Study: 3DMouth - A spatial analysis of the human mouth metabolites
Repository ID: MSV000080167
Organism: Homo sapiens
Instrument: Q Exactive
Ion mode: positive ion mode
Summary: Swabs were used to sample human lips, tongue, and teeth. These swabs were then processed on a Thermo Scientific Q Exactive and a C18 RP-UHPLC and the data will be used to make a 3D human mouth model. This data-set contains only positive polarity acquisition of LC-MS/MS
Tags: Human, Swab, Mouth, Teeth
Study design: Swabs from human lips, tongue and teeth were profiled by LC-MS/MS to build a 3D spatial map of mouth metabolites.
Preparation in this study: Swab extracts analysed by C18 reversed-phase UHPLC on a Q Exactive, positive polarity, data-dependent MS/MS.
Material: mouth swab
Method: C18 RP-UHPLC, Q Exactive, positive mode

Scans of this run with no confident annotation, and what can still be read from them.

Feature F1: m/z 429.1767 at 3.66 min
89.060/25,103.076/20 C5H11O2+,107.071/34 C4H11O3+,121.076/3,123.092/3,133.086/6,147.055/4 C8H7N2O+,147.101/6 C7H15O3+,149.071/99 C8H9N2O+,150.075/9,175.050/8 C9H7N2O2+,193.061/4,193.097/67 C10H13N2O2+,194.100/9,219.076/100 C11H11N2O3+,220.080/14,255.134/12,281.113/24 C13H17N2O5+,282.116/5,323.113/15 C17H15N4O3+,324.117/4,429.176/11 C21H25N4O6+ (precursor)
ID: Tentative composition C21H25N4O6+. Estimated probability 0.56.
Chance of each structure for C21H24N4O6 [M+H]+: Cc1ccc(NC(=O)Nc2ccc(C)c(NC(=O)OCCOCCO)c2)cc1N=C=O (in silico), p=0.14; other, p=0.86

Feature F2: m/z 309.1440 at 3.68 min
87.045/5 C4H7O2+,89.060/9 C4H9O2+,103.076/67 C5H11O2+,106.065/4,121.076/12 C7H9N2+,124.075/3,133.086/4,147.055/9 C8H7N2O+,147.101/34 C7H15O3+,149.071/13 C8H9N2O+,161.107/3,163.123/10 C10H15N2+,175.050/37 C9H7N2O2+,176.054/4,187.086/5 C11H11N2O+,189.102/8 C11H13N2O+,193.061/64 C9H9N2O3+,194.064/7,207.113/10 C11H15N2O2+,233.092/6 C12H13N2O3+ (C3H8O2 lost),251.102/100 C12H15N2O4+ (C3H6O lost),252.106/17
ID: Tentative composition C15H21N2O5+. Estimated probability 0.63.

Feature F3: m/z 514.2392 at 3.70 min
89.060/15 C4H9O2+,107.071/26 C4H11O3+,111.044/18 C6H7O2+,155.070/55,156.074/5,173.081/39,199.096/4 C10H15O4+,217.107/86 C10H17O5+,218.110/11,219.076/100 C11H11N2O3+,220.079/14,261.133/22 C12H21O6+,263.102/5 C13H15N2O4+,268.083/22 C12H14NO6+,281.113/36 C13H17N2O5+,282.116/6,323.170/9 C14H27O8+,325.140/4 C15H21N2O6+,391.149/8,435.175/6 C21H27N2O8+ (C2H9NO2 lost),497.213/21 C23H33N2O10+ (NH3 lost),498.216/8
ID: Tentative composition C23H36N3O10+. Estimated probability 0.53.
